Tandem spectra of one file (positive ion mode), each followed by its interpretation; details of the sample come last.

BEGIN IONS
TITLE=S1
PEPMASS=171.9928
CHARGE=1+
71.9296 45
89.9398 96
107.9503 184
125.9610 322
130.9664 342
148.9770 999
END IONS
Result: Likely inorganic or metal-containing ion. Confidence 0.80. Eluted at 5.4 min.

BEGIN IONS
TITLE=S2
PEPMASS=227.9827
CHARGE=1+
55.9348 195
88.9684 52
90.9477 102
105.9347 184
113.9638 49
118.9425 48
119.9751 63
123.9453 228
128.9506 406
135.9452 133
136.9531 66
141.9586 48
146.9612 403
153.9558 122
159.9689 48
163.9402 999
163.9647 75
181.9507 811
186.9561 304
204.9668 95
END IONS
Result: Likely inorganic or metal-containing ion. Confidence 0.80. Eluted at 5.4 min.

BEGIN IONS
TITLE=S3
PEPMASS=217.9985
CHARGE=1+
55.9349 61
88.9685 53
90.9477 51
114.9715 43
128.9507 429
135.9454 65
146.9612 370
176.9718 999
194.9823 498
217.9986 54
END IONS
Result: Likely inorganic or metal-containing ion. Confidence 0.80. Eluted at 5.5 min.

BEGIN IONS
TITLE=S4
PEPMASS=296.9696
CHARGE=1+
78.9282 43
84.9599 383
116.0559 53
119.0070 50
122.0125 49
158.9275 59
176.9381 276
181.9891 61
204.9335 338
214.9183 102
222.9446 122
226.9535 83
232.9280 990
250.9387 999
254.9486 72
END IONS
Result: Likely inorganic or metal-containing ion. Confidence 0.80. Eluted at 5.4 min.

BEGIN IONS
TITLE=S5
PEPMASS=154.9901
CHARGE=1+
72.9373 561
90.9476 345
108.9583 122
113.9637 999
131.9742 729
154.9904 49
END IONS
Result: Likely inorganic or metal-containing ion. Confidence 0.80. Eluted at 5.5 min.

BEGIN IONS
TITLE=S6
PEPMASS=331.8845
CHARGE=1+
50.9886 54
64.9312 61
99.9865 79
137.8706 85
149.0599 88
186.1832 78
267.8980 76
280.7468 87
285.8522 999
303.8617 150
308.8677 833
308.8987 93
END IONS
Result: Likely inorganic or metal-containing ion. Confidence 0.80. Eluted at 5.4 min.

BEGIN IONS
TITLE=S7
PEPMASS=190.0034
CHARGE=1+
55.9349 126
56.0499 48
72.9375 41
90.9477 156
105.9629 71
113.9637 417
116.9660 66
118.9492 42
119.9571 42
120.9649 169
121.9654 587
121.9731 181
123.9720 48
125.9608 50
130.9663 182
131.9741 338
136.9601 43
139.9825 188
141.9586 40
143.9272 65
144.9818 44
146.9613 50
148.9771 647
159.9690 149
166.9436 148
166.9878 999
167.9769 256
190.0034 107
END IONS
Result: Likely inorganic or metal-containing ion. Confidence 0.80. Eluted at 5.4 min.

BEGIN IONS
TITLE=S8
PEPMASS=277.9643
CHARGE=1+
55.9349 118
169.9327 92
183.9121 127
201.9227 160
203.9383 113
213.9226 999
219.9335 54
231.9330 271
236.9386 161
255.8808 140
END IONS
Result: Likely inorganic or metal-containing ion. Confidence 0.80. Eluted at 5.5 min.

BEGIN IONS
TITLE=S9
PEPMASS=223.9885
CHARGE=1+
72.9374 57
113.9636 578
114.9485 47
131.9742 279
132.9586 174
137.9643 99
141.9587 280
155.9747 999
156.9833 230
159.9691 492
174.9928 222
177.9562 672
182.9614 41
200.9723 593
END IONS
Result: Likely inorganic or metal-containing ion. Confidence 0.80. Eluted at 5.4 min.

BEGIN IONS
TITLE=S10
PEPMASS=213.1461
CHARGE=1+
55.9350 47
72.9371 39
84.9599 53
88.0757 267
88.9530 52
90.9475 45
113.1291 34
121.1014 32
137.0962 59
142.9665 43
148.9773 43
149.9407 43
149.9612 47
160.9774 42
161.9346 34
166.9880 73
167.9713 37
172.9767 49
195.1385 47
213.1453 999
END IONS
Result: Composition C10H22NaO3+; not identified further. This ion alone may not settle the call. Eluted at 5.4 min.

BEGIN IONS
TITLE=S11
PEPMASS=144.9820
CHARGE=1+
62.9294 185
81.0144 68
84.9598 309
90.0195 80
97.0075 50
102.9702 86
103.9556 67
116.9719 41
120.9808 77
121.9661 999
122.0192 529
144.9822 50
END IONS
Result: Likely inorganic or metal-containing ion. Confidence 0.80. Eluted at 5.5 min.

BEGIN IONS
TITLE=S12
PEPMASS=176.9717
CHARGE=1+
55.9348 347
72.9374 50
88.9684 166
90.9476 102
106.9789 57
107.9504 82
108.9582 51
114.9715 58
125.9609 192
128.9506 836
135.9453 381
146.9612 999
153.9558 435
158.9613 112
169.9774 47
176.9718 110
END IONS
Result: Likely inorganic or metal-containing ion. Confidence 0.80. Eluted at 5.4 min.

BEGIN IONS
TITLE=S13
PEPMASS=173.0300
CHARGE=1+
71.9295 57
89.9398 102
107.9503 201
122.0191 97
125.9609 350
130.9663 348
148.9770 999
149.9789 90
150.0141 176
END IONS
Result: Likely inorganic or metal-containing ion. Confidence 0.80. Eluted at 5.5 min.

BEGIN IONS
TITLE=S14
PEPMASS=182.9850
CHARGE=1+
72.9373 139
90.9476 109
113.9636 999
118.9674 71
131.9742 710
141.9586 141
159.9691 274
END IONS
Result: Likely inorganic or metal-containing ion. Confidence 0.80. Eluted at 5.5 min.

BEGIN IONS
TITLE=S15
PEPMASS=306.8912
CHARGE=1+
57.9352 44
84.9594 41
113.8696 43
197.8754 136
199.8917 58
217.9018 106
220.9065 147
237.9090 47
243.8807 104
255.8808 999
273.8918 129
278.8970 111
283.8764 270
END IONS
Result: Likely inorganic or metal-containing ion. Confidence 0.80. Eluted at 5.4 min.

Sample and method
Organism or sample type: Homo sapiens
Instrument: Q Exactive
Sample: material: serum (NIST SRM 1950); extract: 80% ethanol; method: Luna 1.6 um C18 PS; dose: dilution factor 25
Title: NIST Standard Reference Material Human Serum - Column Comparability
